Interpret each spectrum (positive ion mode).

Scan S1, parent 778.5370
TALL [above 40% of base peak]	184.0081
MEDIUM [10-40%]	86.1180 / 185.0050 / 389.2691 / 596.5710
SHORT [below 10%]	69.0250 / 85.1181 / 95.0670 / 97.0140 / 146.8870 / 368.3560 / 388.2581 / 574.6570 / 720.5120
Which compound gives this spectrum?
Best ion formula, uncertain: C42H78NNaO8P+. This ion alone may not settle the call. Retention time: 1563 s.

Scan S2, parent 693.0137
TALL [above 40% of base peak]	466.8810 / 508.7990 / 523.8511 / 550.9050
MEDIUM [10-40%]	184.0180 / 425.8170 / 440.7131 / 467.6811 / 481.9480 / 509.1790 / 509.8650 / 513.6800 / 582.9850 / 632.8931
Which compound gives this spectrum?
Likely inorganic or metal-containing ion. Retention time: 1565 s.

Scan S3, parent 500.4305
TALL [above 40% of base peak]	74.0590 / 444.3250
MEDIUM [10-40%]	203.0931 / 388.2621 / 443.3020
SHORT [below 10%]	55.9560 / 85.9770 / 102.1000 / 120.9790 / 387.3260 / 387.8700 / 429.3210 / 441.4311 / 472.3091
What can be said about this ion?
Best ion formula, uncertain: C29H58NO5+. Retention time: 1565 s.
Assigned peaks: 387.3260 = C26H43O2+; 74.0590 = C3H8NO+

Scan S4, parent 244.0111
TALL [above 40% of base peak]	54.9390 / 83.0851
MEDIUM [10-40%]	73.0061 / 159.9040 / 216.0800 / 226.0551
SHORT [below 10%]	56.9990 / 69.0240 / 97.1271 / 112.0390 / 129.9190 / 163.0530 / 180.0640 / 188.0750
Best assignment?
Unassigned. Retention time: 1568 s.

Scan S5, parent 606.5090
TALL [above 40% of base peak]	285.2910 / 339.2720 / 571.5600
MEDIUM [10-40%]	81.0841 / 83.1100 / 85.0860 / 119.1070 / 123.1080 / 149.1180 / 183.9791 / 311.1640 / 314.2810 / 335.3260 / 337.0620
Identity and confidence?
Best ion formula, uncertain: C37H68NO5+. Much of the strong signal is not assigned to this ion. Retention time: 1566 s.

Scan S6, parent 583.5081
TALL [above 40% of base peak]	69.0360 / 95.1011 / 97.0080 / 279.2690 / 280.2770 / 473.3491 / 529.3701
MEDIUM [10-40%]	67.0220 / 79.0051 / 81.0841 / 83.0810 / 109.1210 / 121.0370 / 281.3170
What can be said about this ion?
No confident match or formula. Retention time: 1563 s.

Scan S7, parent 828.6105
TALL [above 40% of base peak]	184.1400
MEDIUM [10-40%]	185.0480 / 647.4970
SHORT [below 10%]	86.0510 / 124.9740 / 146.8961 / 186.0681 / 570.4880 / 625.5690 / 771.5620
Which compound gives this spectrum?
Best ion formula, uncertain: C46H87NO9P+. This ion alone may not settle the call. Much of the strong signal is not assigned to this ion. Retention time: 1564 s.

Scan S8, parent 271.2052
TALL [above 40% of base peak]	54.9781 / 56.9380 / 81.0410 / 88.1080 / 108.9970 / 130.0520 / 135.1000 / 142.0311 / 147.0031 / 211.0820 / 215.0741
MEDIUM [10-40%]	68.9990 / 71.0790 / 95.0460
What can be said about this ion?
No confident match or formula. Retention time: 1568 s.

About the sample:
Sample origin: Homo sapiens
Acquired on: Orbitrap Eclipse
Method: MS/MS in quadrupole linear ion trap
Material: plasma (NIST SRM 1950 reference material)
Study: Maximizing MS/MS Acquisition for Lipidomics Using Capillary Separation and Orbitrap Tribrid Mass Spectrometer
